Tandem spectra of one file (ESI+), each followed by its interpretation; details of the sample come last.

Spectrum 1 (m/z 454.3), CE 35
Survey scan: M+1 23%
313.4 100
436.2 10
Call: Best ion formula, uncertain: C21H45NO7P+. A better scan would help confirm this. RT = 83.2 min

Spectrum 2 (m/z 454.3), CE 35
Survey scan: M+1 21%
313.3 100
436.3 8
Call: Best ion formula, uncertain: C21H45NO7P+. A better scan would help confirm this. (p = 0.88). RT = 83.3 min

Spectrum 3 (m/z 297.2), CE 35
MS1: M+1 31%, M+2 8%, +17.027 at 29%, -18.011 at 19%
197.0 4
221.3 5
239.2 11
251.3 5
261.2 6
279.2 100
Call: The ion is C18H33O3+. A better scan would help confirm this. RT = 83.3 min

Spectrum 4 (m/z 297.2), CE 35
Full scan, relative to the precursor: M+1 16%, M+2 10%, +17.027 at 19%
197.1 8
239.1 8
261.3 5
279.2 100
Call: The ion is C18H33O3+. A better scan would help confirm this. RT = 83.3 min

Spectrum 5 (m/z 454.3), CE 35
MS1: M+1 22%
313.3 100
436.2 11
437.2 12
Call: Best ion formula, uncertain: C21H45NO7P+. A better scan would help confirm this. RT = 83.4 min

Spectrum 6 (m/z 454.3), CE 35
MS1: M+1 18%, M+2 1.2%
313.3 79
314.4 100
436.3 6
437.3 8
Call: Best ion formula, uncertain: C21H45NO7P+. A better scan would help confirm this. RT = 83.4 min

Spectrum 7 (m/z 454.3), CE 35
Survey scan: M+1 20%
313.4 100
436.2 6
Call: Best ion formula, uncertain: C21H45NO7P+. RT = 83.7 min

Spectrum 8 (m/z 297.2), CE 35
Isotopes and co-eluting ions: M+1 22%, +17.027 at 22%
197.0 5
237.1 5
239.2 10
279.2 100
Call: Best ion formula, uncertain: C18H33O3+. A better scan would help confirm this. RT = 83.7 min

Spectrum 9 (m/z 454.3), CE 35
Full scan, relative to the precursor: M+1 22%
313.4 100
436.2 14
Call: Best ion formula, uncertain: C21H45NO7P+. RT = 83.7 min

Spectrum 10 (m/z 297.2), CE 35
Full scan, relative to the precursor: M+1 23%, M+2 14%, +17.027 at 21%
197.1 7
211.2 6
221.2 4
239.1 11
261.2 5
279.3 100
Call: Best ion formula, uncertain: C18H33O3+. A better scan would help confirm this. RT = 83.8 min

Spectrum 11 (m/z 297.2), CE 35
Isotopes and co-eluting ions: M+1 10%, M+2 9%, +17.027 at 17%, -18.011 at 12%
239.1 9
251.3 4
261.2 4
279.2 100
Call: Best ion formula, uncertain: C18H33O3+. A better scan would help confirm this. RT = 84.5 min

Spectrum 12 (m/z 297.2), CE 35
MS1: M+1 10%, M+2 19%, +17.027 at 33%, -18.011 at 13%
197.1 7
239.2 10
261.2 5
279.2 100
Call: Best ion formula, uncertain: C18H33O3+. A better scan would help confirm this. RT = 85.0 min

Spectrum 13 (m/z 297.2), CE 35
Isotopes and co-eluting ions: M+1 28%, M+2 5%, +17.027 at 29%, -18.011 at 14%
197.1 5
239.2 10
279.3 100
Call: Best ion formula, uncertain: C18H33O3+. A better scan would help confirm this. RT = 85.1 min

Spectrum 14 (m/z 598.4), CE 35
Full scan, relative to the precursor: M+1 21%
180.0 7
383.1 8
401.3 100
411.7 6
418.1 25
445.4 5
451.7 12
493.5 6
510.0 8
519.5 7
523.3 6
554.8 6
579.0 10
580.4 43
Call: Best ion formula, uncertain: C28H56NO12+. (p = 0.66). RT = 85.1 min

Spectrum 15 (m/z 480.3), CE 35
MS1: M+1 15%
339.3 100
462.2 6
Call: Best ion formula, uncertain: C23H47NO7P+. A better scan would help confirm this. RT = 86.0 min

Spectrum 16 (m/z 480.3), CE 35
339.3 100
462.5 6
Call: Best ion formula, uncertain: C23H47NO7P+. A better scan would help confirm this. The spectrum may be mixed. RT = 86.0 min

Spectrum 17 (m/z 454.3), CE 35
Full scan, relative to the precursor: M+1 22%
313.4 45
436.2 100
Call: Best ion formula, uncertain: C21H45NO7P+. RT = 86.1 min

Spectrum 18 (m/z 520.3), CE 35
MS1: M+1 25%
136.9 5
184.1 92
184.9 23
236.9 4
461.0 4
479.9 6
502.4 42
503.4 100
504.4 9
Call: Best ion formula, uncertain: C26H51NO7P+. RT = 86.4 min

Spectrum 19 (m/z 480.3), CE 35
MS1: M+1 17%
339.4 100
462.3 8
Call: Best ion formula, uncertain: C23H47NO7P+. A better scan would help confirm this. RT = 86.4 min

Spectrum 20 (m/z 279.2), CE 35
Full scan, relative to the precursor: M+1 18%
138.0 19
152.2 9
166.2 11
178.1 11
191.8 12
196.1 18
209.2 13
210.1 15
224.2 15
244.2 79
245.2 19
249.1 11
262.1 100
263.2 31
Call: Best ion formula, uncertain: C18H31O2+. This ion alone may not settle the call. RT = 87.0 min

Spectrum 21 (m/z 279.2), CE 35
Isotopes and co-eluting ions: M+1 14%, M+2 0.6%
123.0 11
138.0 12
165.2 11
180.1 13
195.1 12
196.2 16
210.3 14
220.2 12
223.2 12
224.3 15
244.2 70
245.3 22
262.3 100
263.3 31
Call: Best ion formula, uncertain: C18H31O2+. This ion alone may not settle the call. RT = 87.1 min

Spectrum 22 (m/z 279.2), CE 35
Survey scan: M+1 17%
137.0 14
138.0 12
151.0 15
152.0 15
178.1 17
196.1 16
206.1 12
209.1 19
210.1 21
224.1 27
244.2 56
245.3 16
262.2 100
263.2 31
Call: Best ion formula, uncertain: C18H31O2+. This ion alone may not settle the call. RT = 87.1 min

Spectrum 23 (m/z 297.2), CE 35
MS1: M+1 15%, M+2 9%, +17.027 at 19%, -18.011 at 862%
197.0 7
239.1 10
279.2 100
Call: Best ion formula, uncertain: C18H33O3+. A better scan would help confirm this. RT = 87.1 min

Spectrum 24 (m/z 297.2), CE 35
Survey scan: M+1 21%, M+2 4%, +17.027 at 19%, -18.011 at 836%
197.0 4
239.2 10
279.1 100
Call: Best ion formula, uncertain: C18H33O3+. A better scan would help confirm this. RT = 87.2 min

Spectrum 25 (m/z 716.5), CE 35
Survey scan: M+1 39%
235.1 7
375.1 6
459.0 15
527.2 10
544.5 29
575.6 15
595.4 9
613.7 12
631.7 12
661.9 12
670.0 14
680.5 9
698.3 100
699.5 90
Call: Best ion formula, uncertain: C39H75NO8P+. A better scan would help confirm this. RT = 87.2 min

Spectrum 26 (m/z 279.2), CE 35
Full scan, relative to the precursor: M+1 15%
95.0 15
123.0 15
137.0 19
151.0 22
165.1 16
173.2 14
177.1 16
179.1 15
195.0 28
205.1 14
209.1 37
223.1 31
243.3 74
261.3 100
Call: Best ion formula, uncertain: C18H31O2+. This ion alone may not settle the call. RT = 87.3 min

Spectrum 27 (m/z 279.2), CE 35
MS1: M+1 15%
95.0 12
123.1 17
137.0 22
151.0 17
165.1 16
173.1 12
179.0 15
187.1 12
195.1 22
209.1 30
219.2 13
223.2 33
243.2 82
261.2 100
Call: Best ion formula, uncertain: C18H31O2+. This ion alone may not settle the call. RT = 87.3 min

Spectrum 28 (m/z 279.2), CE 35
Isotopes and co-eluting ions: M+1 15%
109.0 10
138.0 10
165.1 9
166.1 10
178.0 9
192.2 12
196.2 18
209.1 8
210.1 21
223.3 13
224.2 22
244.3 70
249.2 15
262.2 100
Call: Best ion formula, uncertain: C18H31O2+. This ion alone may not settle the call. RT = 87.5 min

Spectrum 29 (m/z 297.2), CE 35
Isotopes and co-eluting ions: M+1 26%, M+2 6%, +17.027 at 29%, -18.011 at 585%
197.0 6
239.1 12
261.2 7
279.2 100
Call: Best ion formula, uncertain: C18H33O3+. A better scan would help confirm this. RT = 87.5 min

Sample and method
Listed for the study as a whole: food metagenome, blank sample
Instrument: LTQ-FT (Thermo Fisher Scientific)
This injection: organism: food metagenome; food: Tofu
Title: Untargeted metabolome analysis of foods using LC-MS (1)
